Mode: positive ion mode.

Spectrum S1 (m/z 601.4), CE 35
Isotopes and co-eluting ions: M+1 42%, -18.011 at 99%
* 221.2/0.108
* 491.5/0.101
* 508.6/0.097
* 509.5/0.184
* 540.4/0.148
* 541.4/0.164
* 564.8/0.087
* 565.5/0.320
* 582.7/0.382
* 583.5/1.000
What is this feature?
Best ion formula, uncertain: C40H57O4+. The call may need more than this one scan. It comes off at 2767 s.

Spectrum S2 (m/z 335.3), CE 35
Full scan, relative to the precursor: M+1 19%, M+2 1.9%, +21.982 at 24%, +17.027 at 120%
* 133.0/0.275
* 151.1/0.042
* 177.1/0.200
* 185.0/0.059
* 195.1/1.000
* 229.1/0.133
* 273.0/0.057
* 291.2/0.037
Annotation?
Best ion formula, uncertain: C18H39O5+. The call may need more than this one scan. It comes off at 2781 s.

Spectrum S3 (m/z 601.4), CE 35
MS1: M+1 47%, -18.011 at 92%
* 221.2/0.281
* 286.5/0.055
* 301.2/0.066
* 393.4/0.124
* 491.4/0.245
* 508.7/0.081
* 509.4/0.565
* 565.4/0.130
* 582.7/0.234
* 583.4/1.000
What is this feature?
Best ion formula, uncertain: C40H57O4+. The call may need more than this one scan. It comes off at 3118 s.

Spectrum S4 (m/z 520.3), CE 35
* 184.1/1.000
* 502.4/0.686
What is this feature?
Best ion formula, uncertain: C26H51NO7P+. This scan alone may not settle the call. Estimated probability 0.70. It comes off at 2381 s.

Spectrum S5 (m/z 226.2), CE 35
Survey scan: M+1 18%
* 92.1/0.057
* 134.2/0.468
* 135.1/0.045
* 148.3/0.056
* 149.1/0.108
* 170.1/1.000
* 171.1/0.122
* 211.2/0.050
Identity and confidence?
Best ion formula, uncertain: C16H20N+. The call may need more than this one scan. Estimated probability 0.62. It comes off at 2964 s.

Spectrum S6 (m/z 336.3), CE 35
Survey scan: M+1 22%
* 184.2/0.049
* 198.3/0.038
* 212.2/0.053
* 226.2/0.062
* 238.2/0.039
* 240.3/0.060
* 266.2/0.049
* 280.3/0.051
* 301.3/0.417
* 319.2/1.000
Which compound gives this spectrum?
Best ion formula, uncertain: C22H42NO+. The call may need more than this one scan. It comes off at 3092 s.

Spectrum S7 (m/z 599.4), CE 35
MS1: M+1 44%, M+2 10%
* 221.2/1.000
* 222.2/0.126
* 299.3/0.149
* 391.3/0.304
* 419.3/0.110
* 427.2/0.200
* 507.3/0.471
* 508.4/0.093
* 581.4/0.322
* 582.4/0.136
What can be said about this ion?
Best ion formula, uncertain: C40H55O4+. The call may need more than this one scan. It comes off at 2443 s.

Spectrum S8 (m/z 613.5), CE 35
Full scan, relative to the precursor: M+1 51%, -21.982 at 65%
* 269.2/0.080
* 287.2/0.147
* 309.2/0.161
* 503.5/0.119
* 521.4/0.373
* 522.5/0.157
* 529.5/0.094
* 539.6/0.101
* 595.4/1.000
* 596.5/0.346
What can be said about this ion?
Best ion formula, uncertain: C39H65O5+. This scan alone may not settle the call. It comes off at 2715 s.

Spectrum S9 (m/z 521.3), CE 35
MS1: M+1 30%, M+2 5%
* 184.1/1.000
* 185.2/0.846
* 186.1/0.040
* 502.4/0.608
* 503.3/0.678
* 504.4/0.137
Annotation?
Tentatively the lipid LPC 18:2 (C26H51NO7P, [M]+). What was isolated is the M+1 isotope of that ion. Estimated probability 0.67. It comes off at 2385 s.

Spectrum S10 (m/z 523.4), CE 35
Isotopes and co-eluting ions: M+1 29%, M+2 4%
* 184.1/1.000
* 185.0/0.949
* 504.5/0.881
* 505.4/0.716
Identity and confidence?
Ion formula C26H53NO7P+; adduct and structure open. What was isolated is the M+1 isotope of that ion. It comes off at 2567 s.

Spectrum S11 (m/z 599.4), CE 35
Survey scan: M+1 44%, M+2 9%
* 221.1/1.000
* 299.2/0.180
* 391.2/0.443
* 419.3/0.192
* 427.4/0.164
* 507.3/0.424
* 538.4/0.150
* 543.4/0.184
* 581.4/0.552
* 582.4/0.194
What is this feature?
Best ion formula, uncertain: C40H55O4+. The call may need more than this one scan. It comes off at 2489 s.

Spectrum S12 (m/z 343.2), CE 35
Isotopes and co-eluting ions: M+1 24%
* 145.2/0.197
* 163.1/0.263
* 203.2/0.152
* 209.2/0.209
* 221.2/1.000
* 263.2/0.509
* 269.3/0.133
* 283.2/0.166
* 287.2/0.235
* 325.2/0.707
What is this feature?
Best ion formula, uncertain: C22H31O3+. The call may need more than this one scan. It comes off at 2625 s.

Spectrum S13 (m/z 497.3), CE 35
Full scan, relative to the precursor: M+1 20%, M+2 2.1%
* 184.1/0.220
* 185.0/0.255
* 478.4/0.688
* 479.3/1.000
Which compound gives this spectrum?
Best ion formula, uncertain: C24H51NO7P+. What was isolated is the M+1 isotope of that ion. It comes off at 2539 s.

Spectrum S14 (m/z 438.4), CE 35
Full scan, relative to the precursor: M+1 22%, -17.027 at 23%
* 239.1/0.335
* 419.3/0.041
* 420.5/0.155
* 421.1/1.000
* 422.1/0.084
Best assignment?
Best ion formula, uncertain: C23H52NO6+. The call may need more than this one scan. It comes off at 3147 s.

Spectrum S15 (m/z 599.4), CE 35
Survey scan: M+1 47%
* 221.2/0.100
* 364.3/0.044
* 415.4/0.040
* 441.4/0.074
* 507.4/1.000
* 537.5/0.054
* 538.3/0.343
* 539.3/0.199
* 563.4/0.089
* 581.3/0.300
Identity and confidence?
Best ion formula, uncertain: C40H55O4+. The call may need more than this one scan. Estimated probability 0.60. It comes off at 3410 s.

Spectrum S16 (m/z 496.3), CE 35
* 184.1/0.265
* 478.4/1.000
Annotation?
Best ion formula, uncertain: C24H51NO7P+. This scan alone may not settle the call. It comes off at 2531 s.

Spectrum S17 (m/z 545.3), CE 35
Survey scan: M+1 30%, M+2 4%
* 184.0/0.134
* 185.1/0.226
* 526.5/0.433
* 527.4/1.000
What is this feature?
Best ion formula, uncertain: C28H51NO7P+. What was isolated is the M+1 isotope of that ion. It comes off at 2422 s.

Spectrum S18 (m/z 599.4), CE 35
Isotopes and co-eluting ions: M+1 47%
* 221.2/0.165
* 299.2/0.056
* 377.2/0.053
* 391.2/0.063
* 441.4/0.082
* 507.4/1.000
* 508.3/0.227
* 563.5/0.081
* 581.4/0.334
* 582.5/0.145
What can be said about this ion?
Best ion formula, uncertain: C40H55O4+. The call may need more than this one scan. It comes off at 3244 s.

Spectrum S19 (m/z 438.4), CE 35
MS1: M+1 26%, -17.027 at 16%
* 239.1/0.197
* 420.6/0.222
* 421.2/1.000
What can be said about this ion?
Best ion formula, uncertain: C23H52NO6+. The call may need more than this one scan. It comes off at 3172 s.

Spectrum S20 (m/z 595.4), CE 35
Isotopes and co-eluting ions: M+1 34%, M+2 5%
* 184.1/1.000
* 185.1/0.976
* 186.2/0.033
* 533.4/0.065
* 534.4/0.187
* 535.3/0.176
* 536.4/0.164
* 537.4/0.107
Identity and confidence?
Best ion formula, uncertain: C29H57NO9P+. What was isolated is the M+1 isotope of that ion. It comes off at 2726 s.

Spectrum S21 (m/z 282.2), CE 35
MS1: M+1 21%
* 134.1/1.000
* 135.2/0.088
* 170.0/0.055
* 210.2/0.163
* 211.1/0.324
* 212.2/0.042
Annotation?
Ion formula C20H28N+; adduct and structure open. This scan alone may not settle the call. It comes off at 3273 s.

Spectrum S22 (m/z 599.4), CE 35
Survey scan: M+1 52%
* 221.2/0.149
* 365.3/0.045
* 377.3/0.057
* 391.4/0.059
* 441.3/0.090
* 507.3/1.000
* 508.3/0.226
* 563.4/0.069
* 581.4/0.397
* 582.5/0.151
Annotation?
Best ion formula, uncertain: C40H55O4+. The call may need more than this one scan. It comes off at 3306 s.

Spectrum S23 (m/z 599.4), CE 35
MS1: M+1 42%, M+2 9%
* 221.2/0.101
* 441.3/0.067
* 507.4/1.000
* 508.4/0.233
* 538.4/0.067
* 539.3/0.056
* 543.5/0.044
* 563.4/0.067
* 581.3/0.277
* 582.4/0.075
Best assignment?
Best ion formula, uncertain: C40H55O4+. The call may need more than this one scan. It comes off at 2346 s.

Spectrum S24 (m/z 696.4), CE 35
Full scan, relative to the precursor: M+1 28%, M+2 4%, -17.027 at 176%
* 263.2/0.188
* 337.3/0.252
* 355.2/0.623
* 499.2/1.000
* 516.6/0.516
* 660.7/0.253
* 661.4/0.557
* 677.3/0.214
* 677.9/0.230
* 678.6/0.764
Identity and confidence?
Best ion formula, uncertain: C37H59N3NaO8+. The call may need more than this one scan. Estimated probability 0.72. It comes off at 2319 s.
Ranked candidates for C37H59N3O8 [M+Na]+: Fusaristatin B, C=C1NC(=O)C(C)C(CCC(C)C(=O)C=CC(C)=CCCC(C)CCCCCC)OC(=O)C(CCCC(=O)O)NC(=O)C(C)CNC1=O 31%; other 69%

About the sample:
Listed for the study as a whole: Physcomitrium patens, blank sample
Instrument: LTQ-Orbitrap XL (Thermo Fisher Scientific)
This injection: organism: Physcomitrium patens; strain: Gransden; treatment: 15N treatment; tissue: gametophore
Data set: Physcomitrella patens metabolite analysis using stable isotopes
